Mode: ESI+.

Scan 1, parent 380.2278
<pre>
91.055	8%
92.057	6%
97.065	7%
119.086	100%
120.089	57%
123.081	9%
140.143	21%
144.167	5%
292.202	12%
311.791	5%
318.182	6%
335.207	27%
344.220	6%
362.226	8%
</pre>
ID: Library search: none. No confident formula. Neutral losses: CH3NO to 335.207. Low-mass fragments fit 140.143 C9H18N+, 123.081 C8H11O+, 119.086 C9H11+, 91.055 C7H7+. Retention 5.5 min.

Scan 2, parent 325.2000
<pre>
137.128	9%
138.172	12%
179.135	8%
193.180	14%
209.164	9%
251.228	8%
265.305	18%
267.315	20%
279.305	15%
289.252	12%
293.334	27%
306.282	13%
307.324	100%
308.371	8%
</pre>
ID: The ion is C18H29O5+. A better scan would help confirm this. Some main peaks are unassigned, so the spectrum may be mixed. Retention 5.5 min.

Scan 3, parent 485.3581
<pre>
102.091	31% (C5H12NO+)
103.095	1%
123.117	4% (C9H15+)
128.107	2% (C7H14NO+)
184.170	6% (C11H22NO+ from *C1CC(C)(C)N(CCO)C(C)(C)C1)
185.173	1%
302.196	13% (C15H28NO5+ from *OC(=O)CCC(=O)OC1CC(C)(C)N(CCO)C(C)(C)C1)
303.200	2%
424.306	2% (C24H42NO5+)
425.310	1%
485.358	100% (C26H49N2O6+ precursor)
</pre>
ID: [M+H]+ of C26H48N2O6, probably CC1(C)CC(OC(=O)CCC(=O)OC2CC(C)(C)N(CCO)C(C)(C)C2)CC(C)(C)N1CCO. Likely class: Piperidines. Estimated probability 0.71. Retention 5.6 min.
Ranked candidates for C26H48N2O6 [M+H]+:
CC1(C)CC(OC(=O)CCC(=O)OC2CC(C)(C)N(CCO)C(C)(C)C2)CC(C)(C)N1CCO 71%
CCON1C(C)(C)CC(OC(=O)CCC(=O)OC2CC(C)(C)N(OCC)C(C)(C)C2)CC1(C)C 4%
other 25%

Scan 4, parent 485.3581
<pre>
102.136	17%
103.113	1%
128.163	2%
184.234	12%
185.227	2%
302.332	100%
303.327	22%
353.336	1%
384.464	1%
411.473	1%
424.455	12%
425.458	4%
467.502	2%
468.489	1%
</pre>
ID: The ion is C26H49N2O6+. A better scan would help confirm this. Retention 5.6 min.

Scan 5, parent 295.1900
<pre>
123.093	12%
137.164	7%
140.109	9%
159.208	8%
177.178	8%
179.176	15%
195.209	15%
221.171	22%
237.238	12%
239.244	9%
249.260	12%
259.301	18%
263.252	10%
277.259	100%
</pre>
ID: The ion is C17H27O4+. A better scan would help confirm this. Some main peaks are unassigned, so the spectrum may be mixed. Retention 5.6 min.

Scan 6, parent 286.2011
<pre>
97.065	23% (C6H9O+)
101.060	52% (C5H9O2+)
113.060	100% (C6H9O2+)
123.080	80% (C8H11O+)
140.107	44% (C8H14NO+)
140.144	27% (C9H18N+)
141.055	24% (C7H9O3+)
169.122	34% (C10H17O2+)
170.118	43% (C9H16NO2+)
188.128	20% (C9H18NO3+)
240.167	34%
251.164	25% (C15H23O3+)
268.162	16%
286.201	45% (C15H28NO4+ precursor)
</pre>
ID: Ion formula probably C15H28NO4+. A better scan would help confirm this. Estimated probability 0.74. Retention 5.6 min.

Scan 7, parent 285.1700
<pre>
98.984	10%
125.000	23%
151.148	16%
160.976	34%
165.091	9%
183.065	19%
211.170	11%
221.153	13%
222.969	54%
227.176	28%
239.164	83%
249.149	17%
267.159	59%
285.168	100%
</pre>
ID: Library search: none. No confident formula. Neutral losses: 2 H2O to 249.149, CH2O2 to 239.164, C2H2O3 to 211.170. Low-mass fragments fit 151.148 C11H19+. Retention 5.6 min.

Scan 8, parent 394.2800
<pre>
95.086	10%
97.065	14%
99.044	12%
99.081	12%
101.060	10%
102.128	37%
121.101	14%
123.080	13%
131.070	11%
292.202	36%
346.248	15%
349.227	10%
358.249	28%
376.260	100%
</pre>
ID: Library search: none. No confident formula. Low-mass fragments fit 121.101 C9H13+, 102.128 C6H16N+, 101.060 C5H9O2+, 99.081 C6H11O+, 99.044 C5H7O2+, 97.065 C6H9O+, 95.086 C7H11+. Retention 5.6 min.

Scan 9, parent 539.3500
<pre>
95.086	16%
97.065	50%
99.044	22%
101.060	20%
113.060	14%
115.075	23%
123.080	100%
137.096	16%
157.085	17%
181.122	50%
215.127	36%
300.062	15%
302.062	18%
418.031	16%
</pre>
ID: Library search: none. Formula candidates: C29H51N2O5S+ (score 0.32, explains 79%). Low-mass fragments fit 137.096 C9H13O+, 123.080 C8H11O+, 113.060 C6H9O2+, 101.060 C5H9O2+, 99.044 C5H7O2+, 97.065 C6H9O+, 95.086 C7H11+. Retention 5.7 min.

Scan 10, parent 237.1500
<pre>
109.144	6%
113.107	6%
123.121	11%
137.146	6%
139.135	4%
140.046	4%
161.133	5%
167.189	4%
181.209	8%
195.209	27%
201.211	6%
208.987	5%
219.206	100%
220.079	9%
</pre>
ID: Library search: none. No confident formula. Low-mass fragments fit 161.133 C12H17+. Retention 5.7 min.

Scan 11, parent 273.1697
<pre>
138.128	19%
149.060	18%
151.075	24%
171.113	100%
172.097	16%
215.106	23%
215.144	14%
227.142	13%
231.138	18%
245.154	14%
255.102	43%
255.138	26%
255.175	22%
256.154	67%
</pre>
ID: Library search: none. No confident formula. Low-mass fragments fit 138.128 C9H16N+. Retention 5.7 min.

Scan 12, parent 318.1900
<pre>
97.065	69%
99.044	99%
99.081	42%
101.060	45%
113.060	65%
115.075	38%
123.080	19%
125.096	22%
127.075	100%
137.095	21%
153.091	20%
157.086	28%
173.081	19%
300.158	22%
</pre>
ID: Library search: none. Formula candidates: C15H28NO6+ (score 0.73, explains 85%). If C15H28NO6+: fragment formulas: 173.081 C8H13O4+, 157.086 C8H13O3+, 153.091 C9H13O2+, 127.075 C7H11O2+, 125.096 C8H13O+, 123.080 C8H11O+, 115.075 C6H11O2+, 113.060 C6H9O2+, 101.060 C5H9O2+, 99.081 C6H11O+, 99.044 C5H7O2+, 97.065 C6H9O+. Retention 5.7 min.

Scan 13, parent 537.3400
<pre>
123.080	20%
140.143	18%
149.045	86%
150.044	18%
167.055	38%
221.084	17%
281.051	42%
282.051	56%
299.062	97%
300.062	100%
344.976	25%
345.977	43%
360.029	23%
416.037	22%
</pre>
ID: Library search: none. No confident formula. Low-mass fragments fit 140.143 C9H18N+, 123.080 C8H11O+. Retention 5.8 min.

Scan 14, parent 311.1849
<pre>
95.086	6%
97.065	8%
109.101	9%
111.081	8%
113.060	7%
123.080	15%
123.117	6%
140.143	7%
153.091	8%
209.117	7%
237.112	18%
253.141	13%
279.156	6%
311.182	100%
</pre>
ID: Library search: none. No confident formula. Low-mass fragments fit 140.143 C9H18N+, 123.117 C9H15+, 123.080 C8H11O+, 113.060 C6H9O2+, 111.081 C7H11O+, 109.101 C8H13+, 97.065 C6H9O+, 95.086 C7H11+. Retention 5.9 min.

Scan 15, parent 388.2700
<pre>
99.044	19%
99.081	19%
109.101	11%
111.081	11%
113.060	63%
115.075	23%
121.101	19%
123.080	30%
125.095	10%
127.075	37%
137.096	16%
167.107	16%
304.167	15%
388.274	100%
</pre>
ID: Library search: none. Formula candidates: C20H38NO6+ (score 0.33, explains 95%). Low-mass fragments fit 137.096 C9H13O+, 121.101 C9H13+, 113.060 C6H9O2+, 111.081 C7H11O+, 109.101 C8H13+, 99.081 C6H11O+, 99.044 C5H7O2+. Retention 5.9 min.

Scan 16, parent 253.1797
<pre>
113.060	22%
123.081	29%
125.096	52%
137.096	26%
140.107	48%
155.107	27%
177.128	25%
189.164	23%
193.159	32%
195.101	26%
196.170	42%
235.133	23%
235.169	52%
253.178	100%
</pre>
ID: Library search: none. No confident formula. Neutral losses: H2O to 235.169, C2H4O2 to 193.159, CH2O2 + H2O to 189.164. Low-mass fragments fit 137.096 C9H13O+, 125.096 C8H13O+, 123.081 C8H11O+, 113.060 C6H9O2+. Retention 5.9 min.

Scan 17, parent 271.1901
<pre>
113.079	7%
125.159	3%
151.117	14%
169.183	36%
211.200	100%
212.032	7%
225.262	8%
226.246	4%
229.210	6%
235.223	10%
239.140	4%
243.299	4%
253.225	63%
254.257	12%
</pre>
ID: Ion formula probably C15H27O4+. A better scan would help confirm this. Some main peaks are unassigned, so the spectrum may be mixed. Retention 5.9 min.

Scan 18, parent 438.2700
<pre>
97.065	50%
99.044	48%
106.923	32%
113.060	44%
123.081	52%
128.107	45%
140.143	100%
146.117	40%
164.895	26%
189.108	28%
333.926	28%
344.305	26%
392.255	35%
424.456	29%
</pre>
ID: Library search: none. No confident formula. Low-mass fragments fit 140.143 C9H18N+, 128.107 C7H14NO+, 123.081 C8H11O+, 99.044 C5H7O2+, 97.065 C6H9O+. Retention 6.0 min.

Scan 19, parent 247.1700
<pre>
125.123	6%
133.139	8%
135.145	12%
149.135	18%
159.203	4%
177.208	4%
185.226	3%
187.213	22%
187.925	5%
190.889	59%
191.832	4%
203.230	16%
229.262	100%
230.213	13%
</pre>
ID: Ion formula probably C16H23O2+. A better scan would help confirm this. Some main peaks are unassigned, so the spectrum may be mixed. Retention 6.0 min.

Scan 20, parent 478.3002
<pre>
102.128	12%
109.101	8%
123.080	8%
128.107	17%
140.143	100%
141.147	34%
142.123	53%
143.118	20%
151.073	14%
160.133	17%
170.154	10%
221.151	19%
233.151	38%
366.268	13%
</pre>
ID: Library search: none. No confident formula. Low-mass fragments fit 170.154 C10H20NO+, 160.133 C8H18NO2+, 143.118 C7H15N2O+, 140.143 C9H18N+, 123.080 C8H11O+, 109.101 C8H13+, 102.128 C6H16N+. Retention 6.0 min.

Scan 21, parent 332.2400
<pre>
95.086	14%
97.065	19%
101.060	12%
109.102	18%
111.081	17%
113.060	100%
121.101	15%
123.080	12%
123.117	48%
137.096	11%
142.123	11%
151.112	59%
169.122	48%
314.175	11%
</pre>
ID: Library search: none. No confident formula. Low-mass fragments fit 123.117 C9H15+, 121.101 C9H13+, 113.060 C6H9O2+, 111.081 C7H11O+, 109.102 C8H13+, 97.065 C6H9O+, 95.086 C7H11+. Retention 6.0 min.

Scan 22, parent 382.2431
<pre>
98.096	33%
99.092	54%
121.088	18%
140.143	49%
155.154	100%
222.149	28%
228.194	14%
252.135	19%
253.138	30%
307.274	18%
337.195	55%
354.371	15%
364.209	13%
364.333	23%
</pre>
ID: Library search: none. No confident formula. Low-mass fragments fit 155.154 C9H19N2+, 140.143 C9H18N+, 99.092 C5H11N2+, 98.096 C6H12N+. Retention 6.1 min.

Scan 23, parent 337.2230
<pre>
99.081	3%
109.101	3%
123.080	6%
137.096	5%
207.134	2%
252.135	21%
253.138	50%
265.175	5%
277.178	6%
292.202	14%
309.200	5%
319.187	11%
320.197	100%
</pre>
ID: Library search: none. No confident formula. Neutral losses: NH3 to 320.197, CH3NO to 292.202. Retention 6.2 min.

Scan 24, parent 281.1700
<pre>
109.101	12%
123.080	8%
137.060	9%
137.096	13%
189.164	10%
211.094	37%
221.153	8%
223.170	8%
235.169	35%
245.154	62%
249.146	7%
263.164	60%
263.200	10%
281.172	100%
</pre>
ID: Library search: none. No confident formula. Low-mass fragments fit 109.101 C8H13+. Retention 6.2 min.

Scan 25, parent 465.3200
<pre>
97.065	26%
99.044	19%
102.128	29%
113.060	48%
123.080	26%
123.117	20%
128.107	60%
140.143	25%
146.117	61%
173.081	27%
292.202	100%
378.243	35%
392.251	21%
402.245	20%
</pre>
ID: Ion formula probably C27H45O6+. Retention 6.2 min.

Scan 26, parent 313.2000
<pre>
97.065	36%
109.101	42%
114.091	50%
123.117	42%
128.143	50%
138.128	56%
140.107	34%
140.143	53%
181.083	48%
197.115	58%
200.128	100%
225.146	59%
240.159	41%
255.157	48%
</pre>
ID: Ion formula probably C17H29O5+. Retention 6.2 min.

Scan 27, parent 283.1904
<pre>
102.091	24%
109.101	34% (C8H13+)
119.049	100% (C8H7O+)
123.117	25% (C9H15+)
137.096	18% (C9H13O+)
155.107	23% (C9H15O2+)
181.097	44%
199.108	55%
219.174	38% (C15H23O+)
223.169	30% (C14H23O2+)
237.185	35% (C15H25O2+)
239.176	97%
247.169	81% (C16H23O2+)
265.180	57% (C16H25O3+)
</pre>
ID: Ion formula probably C16H27O4+. Estimated probability 0.90. Retention 6.4 min.

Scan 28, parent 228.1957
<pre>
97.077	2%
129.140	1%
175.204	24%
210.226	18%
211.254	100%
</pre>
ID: The ion is C13H26NO2+. Some main peaks are unassigned, so the spectrum may be mixed. Retention 6.4 min.

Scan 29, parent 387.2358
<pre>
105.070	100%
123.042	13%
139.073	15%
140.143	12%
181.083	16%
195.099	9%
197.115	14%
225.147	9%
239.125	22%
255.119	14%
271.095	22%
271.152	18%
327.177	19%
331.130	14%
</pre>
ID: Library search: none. No confident formula. Low-mass fragments fit 140.143 C9H18N+, 105.070 C8H9+. Retention 6.4 min.

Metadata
Organism: Homo sapiens
Acquired on: LTQ Orbitrap Velos
Sample metadata: treatment: icMERS-CoV infection; method: lipidomics LC-MS/MS positive mode, HSS T3 column, LTQ Orbitrap Velos; time: 12 h; material: primary human airway epithelial cells
Project: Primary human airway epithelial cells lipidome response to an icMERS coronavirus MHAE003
